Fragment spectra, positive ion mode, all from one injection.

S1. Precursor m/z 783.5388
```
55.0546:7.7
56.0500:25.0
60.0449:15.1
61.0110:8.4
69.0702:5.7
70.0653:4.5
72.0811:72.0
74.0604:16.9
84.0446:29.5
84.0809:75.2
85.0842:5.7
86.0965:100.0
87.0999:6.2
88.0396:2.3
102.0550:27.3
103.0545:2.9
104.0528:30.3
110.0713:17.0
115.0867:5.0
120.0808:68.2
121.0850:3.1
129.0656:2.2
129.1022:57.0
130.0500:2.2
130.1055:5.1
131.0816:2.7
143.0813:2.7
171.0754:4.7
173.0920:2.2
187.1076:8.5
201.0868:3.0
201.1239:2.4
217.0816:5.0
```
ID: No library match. Formula: undetermined. Low-mass fragments fit 129.1022 C6H13N2O+, 120.0808 C8H10N+, 115.0867 C5H11N2O+, 110.0713 C5H8N3+, 102.0550 C4H8NO2+, 86.0965 C5H12N+, 84.0809 C5H10N+, 84.0446 C4H6NO+, 74.0604 C3H8NO+, 72.0811 C4H10N+, 69.0702 C5H9+, 60.0449 C2H6NO+, 56.0500 C3H6N+, 55.0546 C4H7+. Commonly read as 120.0808 (phenylalanine immonium), 110.0713 (histidine immonium), 86.0965 (leucine or isoleucine immonium), though other structures fit. Retention time: 263 s.

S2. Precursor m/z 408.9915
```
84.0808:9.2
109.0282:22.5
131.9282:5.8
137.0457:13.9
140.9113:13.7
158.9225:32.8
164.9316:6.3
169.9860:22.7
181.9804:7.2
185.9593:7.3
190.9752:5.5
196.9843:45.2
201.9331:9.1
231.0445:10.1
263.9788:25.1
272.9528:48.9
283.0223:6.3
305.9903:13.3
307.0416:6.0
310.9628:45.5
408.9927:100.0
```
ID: Composition C10H12KN4NaO8P+; not identified further. This ion alone may not settle the call. Retention time: 16 s.
Annotated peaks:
- m/z 84.0808 C5H10N+
- m/z 109.0282 C6H5O2+
- m/z 137.0457 C5H5N4O+
- m/z 169.9860 C4H5KNO4+
- m/z 181.9804 C3HN3NaO5+
- m/z 283.0223 C9H11NNaO6P+•
- m/z 305.9903 C9H11KNNaO5P+
- m/z 408.9927 C10H12KN4NaO8P+ precursor

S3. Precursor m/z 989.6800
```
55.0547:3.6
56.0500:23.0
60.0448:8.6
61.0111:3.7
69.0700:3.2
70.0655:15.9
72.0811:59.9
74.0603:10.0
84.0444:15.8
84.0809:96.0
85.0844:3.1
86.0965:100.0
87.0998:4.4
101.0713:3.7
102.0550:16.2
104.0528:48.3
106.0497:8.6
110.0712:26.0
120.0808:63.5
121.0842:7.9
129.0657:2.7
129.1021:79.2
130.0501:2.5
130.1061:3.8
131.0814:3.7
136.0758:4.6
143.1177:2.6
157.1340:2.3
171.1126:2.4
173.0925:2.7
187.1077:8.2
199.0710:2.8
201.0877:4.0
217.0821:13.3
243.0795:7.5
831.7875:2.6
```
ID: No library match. Formula: undetermined. Low-mass fragments fit 129.1021 C6H13N2O+, 120.0808 C8H10N+, 110.0712 C5H8N3+, 106.0497 C3H8NO3+, 102.0550 C4H8NO2+, 86.0965 C5H12N+, 84.0809 C5H10N+, 84.0444 C4H6NO+, 74.0603 C3H8NO+, 72.0811 C4H10N+, 70.0655 C4H8N+, 60.0448 C2H6NO+, 56.0500 C3H6N+. Commonly read as 120.0808 (phenylalanine immonium), 110.0712 (histidine immonium), 86.0965 (leucine or isoleucine immonium), though other structures fit. Retention time: 261 s.

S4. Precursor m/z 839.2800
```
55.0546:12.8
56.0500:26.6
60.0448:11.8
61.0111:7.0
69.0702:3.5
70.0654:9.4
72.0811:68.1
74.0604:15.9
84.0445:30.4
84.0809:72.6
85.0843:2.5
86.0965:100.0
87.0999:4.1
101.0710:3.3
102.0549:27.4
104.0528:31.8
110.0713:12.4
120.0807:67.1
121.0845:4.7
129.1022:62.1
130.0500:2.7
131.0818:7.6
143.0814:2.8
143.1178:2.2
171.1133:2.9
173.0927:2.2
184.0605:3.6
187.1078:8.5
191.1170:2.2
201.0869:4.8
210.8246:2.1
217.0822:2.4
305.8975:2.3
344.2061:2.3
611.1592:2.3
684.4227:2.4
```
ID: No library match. Formula: undetermined. Low-mass fragments fit 131.0818 C5H11N2O2+, 129.1022 C6H13N2O+, 120.0807 C8H10N+, 110.0713 C5H8N3+, 102.0549 C4H8NO2+, 86.0965 C5H12N+, 84.0809 C5H10N+, 84.0445 C4H6NO+, 74.0604 C3H8NO+, 72.0811 C4H10N+, 70.0654 C4H8N+, 60.0448 C2H6NO+, 56.0500 C3H6N+, 55.0546 C4H7+. Commonly read as 120.0807 (phenylalanine immonium), 86.0965 (leucine or isoleucine immonium), 84.0809 (lysine or pipecolate immonium), though other structures fit. Retention time: 253 s.

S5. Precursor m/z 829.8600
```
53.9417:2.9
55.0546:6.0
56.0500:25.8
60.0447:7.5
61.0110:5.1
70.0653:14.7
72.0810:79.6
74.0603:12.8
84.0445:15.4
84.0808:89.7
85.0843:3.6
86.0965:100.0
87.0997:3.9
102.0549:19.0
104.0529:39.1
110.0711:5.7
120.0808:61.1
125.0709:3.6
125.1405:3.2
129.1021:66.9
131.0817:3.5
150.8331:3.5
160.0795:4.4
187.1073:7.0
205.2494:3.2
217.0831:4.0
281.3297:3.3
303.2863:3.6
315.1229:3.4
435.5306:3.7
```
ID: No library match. Formula: undetermined. Low-mass fragments fit 129.1021 C6H13N2O+, 120.0808 C8H10N+, 110.0711 C5H8N3+, 102.0549 C4H8NO2+, 86.0965 C5H12N+, 84.0808 C5H10N+, 84.0445 C4H6NO+, 74.0603 C3H8NO+, 72.0810 C4H10N+, 70.0653 C4H8N+, 60.0447 C2H6NO+, 56.0500 C3H6N+, 55.0546 C4H7+. Commonly read as 120.0808 (phenylalanine immonium), 86.0965 (leucine or isoleucine immonium), 84.0808 (lysine or pipecolate immonium), though other structures fit. Retention time: 266 s.

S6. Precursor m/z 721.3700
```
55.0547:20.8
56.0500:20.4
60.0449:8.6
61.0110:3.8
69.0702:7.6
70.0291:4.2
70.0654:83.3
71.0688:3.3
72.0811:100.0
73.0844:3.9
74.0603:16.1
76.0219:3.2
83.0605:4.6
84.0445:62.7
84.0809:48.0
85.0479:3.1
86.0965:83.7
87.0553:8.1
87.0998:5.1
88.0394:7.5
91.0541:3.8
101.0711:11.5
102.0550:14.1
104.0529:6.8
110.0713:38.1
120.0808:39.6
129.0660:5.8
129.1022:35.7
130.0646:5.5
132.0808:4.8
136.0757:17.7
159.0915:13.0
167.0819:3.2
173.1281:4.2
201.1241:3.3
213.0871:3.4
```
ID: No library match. Formula candidates: C41H49N6O6+ (97% of fragment height). Low-mass fragments fit 159.0915 C10H11N2+, 136.0757 C8H10NO+, 130.0646 C9H8N+, 129.1022 C6H13N2O+, 129.0660 C5H9N2O2+, 120.0808 C8H10N+, 110.0713 C5H8N3+, 102.0550 C4H8NO2+, 101.0711 C4H9N2O+, 88.0394 C3H6NO2+, 87.0553 C3H7N2O+, 86.0965 C5H12N+, 84.0809 C5H10N+, 84.0445 C4H6NO+, 74.0603 C3H8NO+, 72.0811 C4H10N+, 70.0654 C4H8N+, 69.0702 C5H9+, 60.0449 C2H6NO+, 56.0500 C3H6N+, 55.0547 C4H7+. Commonly read as 136.0757 (tyrosine immonium), 120.0808 (phenylalanine immonium), 110.0713 (histidine immonium), though other structures fit. Retention time: 271 s.

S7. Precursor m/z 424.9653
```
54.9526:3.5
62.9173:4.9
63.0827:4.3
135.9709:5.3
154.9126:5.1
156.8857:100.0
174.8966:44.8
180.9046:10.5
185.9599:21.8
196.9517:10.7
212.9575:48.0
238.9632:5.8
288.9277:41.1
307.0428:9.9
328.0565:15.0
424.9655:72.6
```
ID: Likely inorganic or metal-containing ion. Retention time: 16 s.

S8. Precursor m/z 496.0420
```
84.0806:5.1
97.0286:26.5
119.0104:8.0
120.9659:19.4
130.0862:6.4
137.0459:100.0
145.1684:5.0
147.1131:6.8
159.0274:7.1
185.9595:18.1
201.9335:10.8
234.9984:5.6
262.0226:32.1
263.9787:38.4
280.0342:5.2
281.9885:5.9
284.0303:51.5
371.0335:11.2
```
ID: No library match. Formula: undetermined. Low-mass fragments fit 147.1131 C6H15N2O2+, 137.0459 C5H5N4O+, 130.0862 C6H12NO2+, 97.0286 C5H5O2+, 84.0806 C5H10N+. Retention time: 19 s.

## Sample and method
Species: Mus musculus
Mass spectrometer: Q Exactive
Method: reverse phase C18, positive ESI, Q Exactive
Extract: methanol-water (1:1)
Project: ABX 3D Mouse Plates 1-16
Tags: 3DMouse
Repository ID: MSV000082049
